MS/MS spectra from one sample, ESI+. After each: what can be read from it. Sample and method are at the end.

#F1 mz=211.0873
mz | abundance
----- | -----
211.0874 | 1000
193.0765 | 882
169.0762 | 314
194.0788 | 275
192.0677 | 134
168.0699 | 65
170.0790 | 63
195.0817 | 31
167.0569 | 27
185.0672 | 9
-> Tentatively 1-acetyl beta carboline, CC(=O)c1nccc2c1[nH]c1ccccc12 (C13H10N2O, [M+H]+). (p = 0.70). Observed at 287 s.
Ranked candidates for C13H10N2O [M+H]+: 1-acetyl beta carboline, CC(=O)c1nccc2c1[nH]c1ccccc12 0.70; 1-(3H-benzo[e]benzimidazol-2-yl)ethanone, CC(=O)c1nc2c(ccc3ccccc32)[nH]1 0.05; other 0.25
Assigned peaks: 169.0762 = C11H9N2+ (loss of C2H2O); 192.0677 = C13H8N2+•; 193.0765 = C13H9N2+ (loss of H2O); 211.0874 = precursor

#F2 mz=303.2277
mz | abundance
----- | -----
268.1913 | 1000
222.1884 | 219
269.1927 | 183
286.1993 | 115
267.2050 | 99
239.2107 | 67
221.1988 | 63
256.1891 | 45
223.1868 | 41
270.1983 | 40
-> Precursor loses H2O + NH3 to 268.1913. Formula candidates: C15H31N2O4+ (score 0.42, explains 30%). Observed at 271 s.

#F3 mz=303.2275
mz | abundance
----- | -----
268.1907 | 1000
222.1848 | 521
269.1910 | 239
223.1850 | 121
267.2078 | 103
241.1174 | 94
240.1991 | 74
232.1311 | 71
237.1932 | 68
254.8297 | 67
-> Best ion formula, uncertain: C15H31N2O4+. (p = 0.68). Observed at 271 s.
Assigned peaks: 222.1848 = C14H24NO+ (loss of CH7NO3); 267.2078 = C15H27N2O2+ (loss of 2 H2O); 268.1907 = C15H26NO3+ (loss of H2O + NH3)

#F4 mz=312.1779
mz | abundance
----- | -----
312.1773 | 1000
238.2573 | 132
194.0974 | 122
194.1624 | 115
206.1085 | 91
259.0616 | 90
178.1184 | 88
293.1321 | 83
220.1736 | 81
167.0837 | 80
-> Best ion formula, uncertain: C14H27NNaO5+. Another ion of the same compound would help confirm this. Observed at 276 s.

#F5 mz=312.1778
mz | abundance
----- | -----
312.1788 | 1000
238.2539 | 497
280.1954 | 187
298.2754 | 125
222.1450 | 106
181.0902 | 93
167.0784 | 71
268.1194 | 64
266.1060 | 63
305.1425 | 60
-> Best ion formula, uncertain: C14H27NNaO5+. Another ion of the same compound would help confirm this. Observed at 278 s.

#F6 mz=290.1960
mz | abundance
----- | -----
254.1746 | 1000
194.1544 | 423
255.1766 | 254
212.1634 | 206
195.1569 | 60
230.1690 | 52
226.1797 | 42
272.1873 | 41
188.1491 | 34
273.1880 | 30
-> Best ion formula, uncertain: C14H28NO5+. This scan alone may not settle the call. (p = 0.83). Observed at 277 s.
Assigned peaks: 194.1544 = C12H20NO+ (loss of C2H8O4); 212.1634 = C12H22NO2+ (loss of C2H6O3); 226.1797 = C13H24NO2+ (loss of CH2O2 + H2O); 254.1746 = C14H24NO3+ (loss of 2 H2O)

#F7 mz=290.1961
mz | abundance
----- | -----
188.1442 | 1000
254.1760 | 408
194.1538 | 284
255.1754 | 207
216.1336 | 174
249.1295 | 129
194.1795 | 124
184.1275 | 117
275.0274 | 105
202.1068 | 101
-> Best ion formula, uncertain: C14H28NO5+. This scan alone may not settle the call. Observed at 275 s.

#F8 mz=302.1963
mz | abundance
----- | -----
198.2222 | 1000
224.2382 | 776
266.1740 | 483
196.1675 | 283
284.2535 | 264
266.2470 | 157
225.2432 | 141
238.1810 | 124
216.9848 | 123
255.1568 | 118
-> Ion formula C15H28NO5+; adduct and structure open. Observed at 284 s.

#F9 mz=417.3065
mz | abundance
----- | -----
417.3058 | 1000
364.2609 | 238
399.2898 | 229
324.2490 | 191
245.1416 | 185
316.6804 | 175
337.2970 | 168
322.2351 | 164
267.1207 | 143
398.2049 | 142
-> Best ion formula, uncertain: C20H41N4O5+. Another ion of the same compound would help confirm this. Observed at 281 s.

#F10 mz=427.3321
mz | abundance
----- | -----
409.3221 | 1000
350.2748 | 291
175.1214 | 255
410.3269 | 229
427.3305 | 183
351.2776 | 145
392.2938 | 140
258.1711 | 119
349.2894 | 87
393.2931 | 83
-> Precursor loses H2O to 409.3221, H2O + NH3 to 392.2938. Formula candidates: C27H43N2O2+ (score 0.62, explains 52%). If right, neutral C27H42N2O2, [M+H]+. Under C27H43N2O2+: fragment formulas: 409.3221 C27H41N2O+, 392.2938 C27H38NO+, 349.2894 C26H37+. Observed at 291 s.

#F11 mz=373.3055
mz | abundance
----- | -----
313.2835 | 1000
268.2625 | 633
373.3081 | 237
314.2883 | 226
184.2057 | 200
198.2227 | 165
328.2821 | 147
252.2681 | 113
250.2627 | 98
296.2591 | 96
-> Best ion formula, uncertain: C20H41N2O4+. (p = 0.67). Observed at 284 s.
Assigned peaks: 184.2057 = C12H26N+ (loss of C8H15NO4); 252.2681 = C17H34N+ (loss of C3H7NO4); 268.2625 = C17H34NO+ (loss of C3H7NO3); 296.2591 = C18H34NO2+ (loss of C2H7NO2); 313.2835 = C18H37N2O2+ (loss of C2H4O2); 373.3081 = precursor

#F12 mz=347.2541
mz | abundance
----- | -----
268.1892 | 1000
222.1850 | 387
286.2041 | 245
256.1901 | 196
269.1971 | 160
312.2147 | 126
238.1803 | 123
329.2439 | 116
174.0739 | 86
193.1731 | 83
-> Precursor loses H2O to 329.2439, C3H9NO2 to 256.1901. Formula candidates: C17H35N2O5+ (score 0.83, explains 51%). If right, neutral C17H34N2O5, [M+H]+. Under C17H35N2O5+: fragments: 329.2439 C17H33N2O4+, 268.1892 C15H26NO3+, 256.1901 C14H26NO3+, 238.1803 C14H24NO2+, 222.1850 C14H24NO+. Observed at 273 s.

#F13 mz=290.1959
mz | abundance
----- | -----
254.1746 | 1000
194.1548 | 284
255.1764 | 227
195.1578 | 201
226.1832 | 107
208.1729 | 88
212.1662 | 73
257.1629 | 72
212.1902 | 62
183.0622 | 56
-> Best ion formula, uncertain: C14H28NO5+. (p = 0.85). Observed at 276 s.
Assigned peaks: 254.1746 = C14H24NO3+ (loss of 2 H2O)

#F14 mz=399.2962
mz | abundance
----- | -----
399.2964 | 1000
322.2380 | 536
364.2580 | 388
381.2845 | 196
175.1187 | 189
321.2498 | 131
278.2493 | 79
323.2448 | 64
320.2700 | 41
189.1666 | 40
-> Ion C20H39N4O4+, likely [M+H]+ of C20H38N4O4; structure open. (p = 0.72). Observed at 276 s.
Assigned peaks: 175.1187 = C6H15N4O2+; 320.2700 = C19H34N3O+ (loss of CH5NO3); 321.2498 = C14H33N4O4+ (loss of C6H6); 322.2380 = C19H32NO3+ (loss of CH7N3O); 323.2448 = C17H31N4O2+ (loss of C3H8O2); 364.2580 = C20H34N3O3+ (loss of H2O + NH3); 381.2845 = C20H37N4O3+ (loss of H2O); 399.2964 = precursor

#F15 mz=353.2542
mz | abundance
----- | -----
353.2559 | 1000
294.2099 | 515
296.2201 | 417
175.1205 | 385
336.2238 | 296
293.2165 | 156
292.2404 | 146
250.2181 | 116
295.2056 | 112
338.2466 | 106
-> Best ion formula, uncertain: C18H33N4O3+. Observed at 294 s.

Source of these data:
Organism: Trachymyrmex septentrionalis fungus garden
Acquired on: maXis
Sample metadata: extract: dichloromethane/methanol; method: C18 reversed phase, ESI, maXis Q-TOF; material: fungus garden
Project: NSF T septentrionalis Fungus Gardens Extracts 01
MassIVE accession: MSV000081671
